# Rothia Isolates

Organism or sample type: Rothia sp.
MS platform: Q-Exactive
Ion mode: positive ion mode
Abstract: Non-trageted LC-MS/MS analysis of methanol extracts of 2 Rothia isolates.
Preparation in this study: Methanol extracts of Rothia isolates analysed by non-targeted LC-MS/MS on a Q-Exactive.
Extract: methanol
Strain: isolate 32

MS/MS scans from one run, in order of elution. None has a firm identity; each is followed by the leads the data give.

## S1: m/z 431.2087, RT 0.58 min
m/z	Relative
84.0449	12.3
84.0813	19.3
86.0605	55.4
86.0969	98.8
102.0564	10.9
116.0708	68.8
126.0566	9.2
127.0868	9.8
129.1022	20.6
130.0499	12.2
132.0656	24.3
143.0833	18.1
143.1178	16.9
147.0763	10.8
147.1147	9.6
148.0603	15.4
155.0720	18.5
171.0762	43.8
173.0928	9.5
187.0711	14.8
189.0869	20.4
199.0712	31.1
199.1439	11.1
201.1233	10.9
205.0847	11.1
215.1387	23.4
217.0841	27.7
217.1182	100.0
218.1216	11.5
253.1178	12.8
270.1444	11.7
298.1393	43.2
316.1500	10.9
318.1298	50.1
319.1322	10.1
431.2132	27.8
Fragments with one fitting formula: 116.0708 C5H10NO2+, 86.0969 C5H12N+, 86.0605 C4H8NO+.

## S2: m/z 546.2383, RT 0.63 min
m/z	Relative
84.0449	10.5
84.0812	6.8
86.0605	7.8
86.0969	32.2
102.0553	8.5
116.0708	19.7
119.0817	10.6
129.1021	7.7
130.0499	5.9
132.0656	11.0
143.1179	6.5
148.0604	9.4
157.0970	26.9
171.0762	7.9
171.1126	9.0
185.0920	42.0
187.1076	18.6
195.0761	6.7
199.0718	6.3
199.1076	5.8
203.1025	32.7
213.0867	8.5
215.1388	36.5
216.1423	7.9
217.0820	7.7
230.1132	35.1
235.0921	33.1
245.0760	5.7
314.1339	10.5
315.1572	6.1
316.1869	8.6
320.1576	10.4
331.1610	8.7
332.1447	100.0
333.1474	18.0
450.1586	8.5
Tentative composition C22H36N5O11+. A better scan would help confirm this. (p = 0.54)

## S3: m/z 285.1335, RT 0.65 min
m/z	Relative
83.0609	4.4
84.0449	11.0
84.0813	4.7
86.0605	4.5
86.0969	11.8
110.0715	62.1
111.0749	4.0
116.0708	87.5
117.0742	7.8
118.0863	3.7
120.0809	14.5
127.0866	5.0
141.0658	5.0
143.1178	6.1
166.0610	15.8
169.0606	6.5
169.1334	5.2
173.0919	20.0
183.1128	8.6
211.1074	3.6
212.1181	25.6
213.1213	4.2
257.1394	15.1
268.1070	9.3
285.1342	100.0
Losses from the precursor: NH3 to 268.1070, CO to 257.1394. Main product ions: 257.1394 C14H17N4O+, 212.1181 C13H14N3+, 166.0610 C7H8N3O2+, 120.0809 C8H10N+, 116.0708 C5H10NO2+, 110.0715 C5H8N3+. [M+H]+ of C15H16N4O2; a weak lead is CYCLO(-HIS-PHE), O=C1NC(Cc2cnc[nH]2)C(=O)NC1Cc1ccccc1 or something close to it. (p = 0.56).
Chance of each structure: CYCLO(-HIS-PHE), O=C1NC(Cc2cnc[nH]2)C(=O)NC1Cc1ccccc1 as [M+H]+ 0.56; Phe-his, NC(Cc1ccccc1)C(=O)NC(Cc1cnc[nH]1)C(=O)O as [M+H-H2O]+ 0.03; something else 0.41

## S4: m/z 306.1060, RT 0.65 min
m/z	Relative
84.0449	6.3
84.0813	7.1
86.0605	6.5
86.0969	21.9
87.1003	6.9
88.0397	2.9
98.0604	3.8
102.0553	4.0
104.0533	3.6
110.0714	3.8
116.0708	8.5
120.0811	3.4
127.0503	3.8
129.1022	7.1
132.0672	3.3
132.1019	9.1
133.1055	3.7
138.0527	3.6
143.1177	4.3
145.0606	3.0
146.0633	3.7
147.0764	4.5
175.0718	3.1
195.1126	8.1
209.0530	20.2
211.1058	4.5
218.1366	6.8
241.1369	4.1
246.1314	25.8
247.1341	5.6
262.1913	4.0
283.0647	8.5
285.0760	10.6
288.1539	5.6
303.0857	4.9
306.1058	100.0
Ion C12H17N3NaO5+, likely [M+Na]+ of C12H17N3O5; structure open. A better scan would help confirm this. (p = 0.92).
Chance of each structure for C12H17N3O5 [M+Na]+: O=C1CCC(C(=O)NCC(=O)N2CCCC2C(=O)O)N1 0.44; something else 0.56

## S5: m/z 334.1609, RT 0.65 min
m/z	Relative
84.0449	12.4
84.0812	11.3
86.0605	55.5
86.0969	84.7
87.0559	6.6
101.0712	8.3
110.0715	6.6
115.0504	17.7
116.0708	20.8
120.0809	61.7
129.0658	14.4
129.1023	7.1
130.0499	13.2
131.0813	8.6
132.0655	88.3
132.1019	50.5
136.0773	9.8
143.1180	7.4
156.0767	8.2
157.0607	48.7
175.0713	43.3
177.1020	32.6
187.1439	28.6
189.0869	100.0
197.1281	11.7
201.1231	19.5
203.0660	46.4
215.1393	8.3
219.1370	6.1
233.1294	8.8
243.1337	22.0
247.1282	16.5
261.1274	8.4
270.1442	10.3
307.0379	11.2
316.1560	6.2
Losses from the precursor: CH2O2 + H2O to 270.1442. Fragment formulas: 189.0869 C7H13N2O4+, 132.1019 C6H14NO2+, 132.0655 C5H10NO3+, 120.0809 C8H10N+, 86.0969 C5H12N+, 86.0605 C4H8NO+. Ion C13H24N3O7+, likely [M+H]+ of C13H23N3O7; structure open. (p = 0.81).
Chance of each structure for C13H23N3O7 [M+H]+: Ser-Asp-Leu, CC(C)CC(NC(=O)C(CC(=O)O)NC(=O)C(N)CO)C(=O)O 0.15; Ser-Asp-Ile, CCC(C)C(NC(=O)C(CC(=O)O)NC(=O)C(N)CO)C(=O)O 0.14; Asp-Ser-Ile, CCC(C)C(NC(=O)C(CO)NC(=O)C(N)CC(=O)O)C(=O)O 0.05; Asp-Ser-Leu, CC(C)CC(NC(=O)C(CO)NC(=O)C(N)CC(=O)O)C(=O)O 0.05; something else 0.61

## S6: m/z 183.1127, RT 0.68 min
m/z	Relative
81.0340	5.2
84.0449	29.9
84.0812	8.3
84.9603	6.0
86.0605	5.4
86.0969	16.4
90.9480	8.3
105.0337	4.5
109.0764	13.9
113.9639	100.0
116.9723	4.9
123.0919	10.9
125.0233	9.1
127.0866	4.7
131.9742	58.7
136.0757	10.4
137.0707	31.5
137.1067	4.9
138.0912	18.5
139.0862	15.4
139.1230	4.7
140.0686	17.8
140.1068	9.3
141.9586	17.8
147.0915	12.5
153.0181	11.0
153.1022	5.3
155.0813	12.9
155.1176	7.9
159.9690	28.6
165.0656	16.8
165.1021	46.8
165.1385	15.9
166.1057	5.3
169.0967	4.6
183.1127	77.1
Losses from the precursor: H2O to 165.1021, C2H4 to 155.0813, CH3NO to 138.0912, C2H6O to 137.0707. Peaks explained: 165.1021 C9H13N2O+, 139.0862 C7H11N2O+, 138.0912 C8H12NO+, 137.0707 C7H9N2O+, 86.0969 C5H12N+, 84.0449 C4H6NO+. Tentative composition C9H15N2O2+.

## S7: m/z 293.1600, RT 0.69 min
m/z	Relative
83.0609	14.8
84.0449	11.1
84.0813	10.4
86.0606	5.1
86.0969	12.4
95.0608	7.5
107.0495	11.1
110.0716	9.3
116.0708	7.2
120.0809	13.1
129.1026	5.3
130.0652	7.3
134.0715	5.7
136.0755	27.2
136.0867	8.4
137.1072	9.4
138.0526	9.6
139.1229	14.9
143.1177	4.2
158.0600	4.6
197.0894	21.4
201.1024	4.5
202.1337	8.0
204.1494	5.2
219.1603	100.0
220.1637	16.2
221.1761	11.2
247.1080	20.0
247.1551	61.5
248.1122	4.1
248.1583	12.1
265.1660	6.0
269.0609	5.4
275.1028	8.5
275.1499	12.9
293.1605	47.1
Losses from the precursor: H2O to 275.1499, CH2O2 to 247.1551, C2H2O3 to 219.1603. Tentative composition C14H21N4O3+. A better scan would help confirm this. (p = 0.53)

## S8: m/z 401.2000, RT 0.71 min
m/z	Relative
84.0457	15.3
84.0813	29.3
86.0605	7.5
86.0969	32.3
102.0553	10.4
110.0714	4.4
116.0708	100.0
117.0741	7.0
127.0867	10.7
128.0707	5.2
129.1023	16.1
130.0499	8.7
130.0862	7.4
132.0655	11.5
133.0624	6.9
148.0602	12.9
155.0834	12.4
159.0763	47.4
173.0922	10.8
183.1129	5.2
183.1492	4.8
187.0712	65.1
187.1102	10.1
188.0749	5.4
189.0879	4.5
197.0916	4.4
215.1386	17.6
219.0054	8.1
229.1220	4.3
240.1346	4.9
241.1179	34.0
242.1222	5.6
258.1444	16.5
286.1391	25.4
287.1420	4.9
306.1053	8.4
Fragments with one fitting formula: 159.0763 C6H11N2O3+, 116.0708 C5H10NO2+, 86.0969 C5H12N+.

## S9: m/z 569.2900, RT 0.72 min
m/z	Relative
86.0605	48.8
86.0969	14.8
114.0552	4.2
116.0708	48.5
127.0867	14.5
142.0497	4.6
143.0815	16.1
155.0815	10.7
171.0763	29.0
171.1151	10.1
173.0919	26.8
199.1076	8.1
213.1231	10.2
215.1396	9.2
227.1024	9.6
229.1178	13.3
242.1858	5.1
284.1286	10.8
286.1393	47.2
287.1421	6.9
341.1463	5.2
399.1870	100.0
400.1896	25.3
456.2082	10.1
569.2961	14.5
Main product ions: 399.1870 C17H27N4O7+, 116.0708 C5H10NO2+, 86.0605 C4H8NO+. Tentative composition C25H41N6O9+. (p = 0.69)

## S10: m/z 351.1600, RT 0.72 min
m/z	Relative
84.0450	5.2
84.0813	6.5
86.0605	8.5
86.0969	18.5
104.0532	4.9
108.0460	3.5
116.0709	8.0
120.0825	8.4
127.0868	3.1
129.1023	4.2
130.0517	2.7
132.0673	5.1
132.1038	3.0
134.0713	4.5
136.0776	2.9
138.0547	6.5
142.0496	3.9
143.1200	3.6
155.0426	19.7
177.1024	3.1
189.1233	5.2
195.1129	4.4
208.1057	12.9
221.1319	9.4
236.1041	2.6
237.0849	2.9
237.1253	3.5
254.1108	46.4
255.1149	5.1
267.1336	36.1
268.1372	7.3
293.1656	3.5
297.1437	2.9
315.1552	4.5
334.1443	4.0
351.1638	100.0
Fragments with one fitting formula: 116.0709 C5H10NO2+, 86.0969 C5H12N+, 86.0605 C4H8NO+.

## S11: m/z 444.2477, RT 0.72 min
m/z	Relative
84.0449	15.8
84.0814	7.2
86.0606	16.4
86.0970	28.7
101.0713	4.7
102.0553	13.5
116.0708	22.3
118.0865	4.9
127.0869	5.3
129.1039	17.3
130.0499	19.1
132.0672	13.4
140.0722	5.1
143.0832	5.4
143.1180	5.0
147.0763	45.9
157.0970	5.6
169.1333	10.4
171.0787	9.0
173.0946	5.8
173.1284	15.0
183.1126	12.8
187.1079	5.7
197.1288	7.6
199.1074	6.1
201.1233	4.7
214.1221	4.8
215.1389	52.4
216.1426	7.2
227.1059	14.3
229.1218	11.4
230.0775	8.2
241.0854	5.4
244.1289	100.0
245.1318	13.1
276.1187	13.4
Fragments with one fitting formula: 147.0763 C5H11N2O3+, 116.0708 C5H10NO2+, 86.0970 C5H12N+.

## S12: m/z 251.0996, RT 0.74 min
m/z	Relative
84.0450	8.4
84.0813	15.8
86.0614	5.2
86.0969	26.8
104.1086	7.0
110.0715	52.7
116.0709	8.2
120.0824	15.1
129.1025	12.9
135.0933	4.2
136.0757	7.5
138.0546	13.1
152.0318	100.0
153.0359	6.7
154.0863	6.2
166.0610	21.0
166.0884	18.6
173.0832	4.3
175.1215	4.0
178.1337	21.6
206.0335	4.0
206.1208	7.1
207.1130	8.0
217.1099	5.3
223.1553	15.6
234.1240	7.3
Fragments with one fitting formula: 138.0546 C7H8NO2+, 86.0969 C5H12N+, 84.0813 C5H10N+.

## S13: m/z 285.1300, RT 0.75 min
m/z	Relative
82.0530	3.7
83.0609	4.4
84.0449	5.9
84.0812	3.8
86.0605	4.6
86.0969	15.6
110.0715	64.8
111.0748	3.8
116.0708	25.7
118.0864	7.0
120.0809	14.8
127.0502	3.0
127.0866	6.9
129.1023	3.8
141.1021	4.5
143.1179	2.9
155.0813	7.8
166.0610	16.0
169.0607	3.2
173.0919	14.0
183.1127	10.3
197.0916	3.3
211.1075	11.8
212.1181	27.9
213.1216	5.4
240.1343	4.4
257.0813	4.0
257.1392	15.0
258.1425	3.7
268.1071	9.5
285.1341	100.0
Fragments with one fitting formula: 118.0864 C5H12NO2+, 116.0708 C5H10NO2+, 110.0715 C5H8N3+.

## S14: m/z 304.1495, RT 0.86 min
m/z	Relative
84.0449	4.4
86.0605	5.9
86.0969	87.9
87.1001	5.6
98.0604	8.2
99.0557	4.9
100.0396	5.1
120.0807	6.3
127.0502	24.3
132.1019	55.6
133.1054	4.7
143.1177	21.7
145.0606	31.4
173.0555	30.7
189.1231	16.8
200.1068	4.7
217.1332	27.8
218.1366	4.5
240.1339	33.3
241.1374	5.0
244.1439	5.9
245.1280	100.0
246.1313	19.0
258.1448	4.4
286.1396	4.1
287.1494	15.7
Losses from the precursor: CH2O2 + H2O to 240.1339. Fragment formulas: 240.1339 C11H18N3O3+, 173.0555 C6H9N2O4+, 145.0606 C5H9N2O3+, 132.1019 C6H14NO2+, 127.0502 C5H7N2O2+, 86.0969 C5H12N+. Ion C12H22N3O6+, likely [M+H]+ of C12H21N3O6; structure open. (p = 0.96).
Chance of each structure for C12H21N3O6 [M+H]+: Asp-Gly-Leu, CC(C)CC(NC(=O)CNC(=O)C(N)CC(=O)O)C(=O)O 0.16; Asp-Gly-Ile, CCC(C)C(NC(=O)CNC(=O)C(N)CC(=O)O)C(=O)O 0.09; something else 0.75

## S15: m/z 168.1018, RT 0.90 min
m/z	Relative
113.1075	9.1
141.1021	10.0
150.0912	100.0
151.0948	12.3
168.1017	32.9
Losses from the precursor: H2O to 150.0912. Ion C9H14NO2+, likely [M+H]+ of C9H13NO2; structure open. (p = 0.71)

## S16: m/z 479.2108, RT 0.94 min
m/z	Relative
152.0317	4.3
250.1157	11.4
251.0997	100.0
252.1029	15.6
[2M+Na]+ of C10H16N2O4; a weak lead is Pyroglutamylvaline, CC(C)C(NC(=O)C1CCC(=O)N1)C(=O)O or something close to it. This ion alone may not settle the call. (p = 0.57)
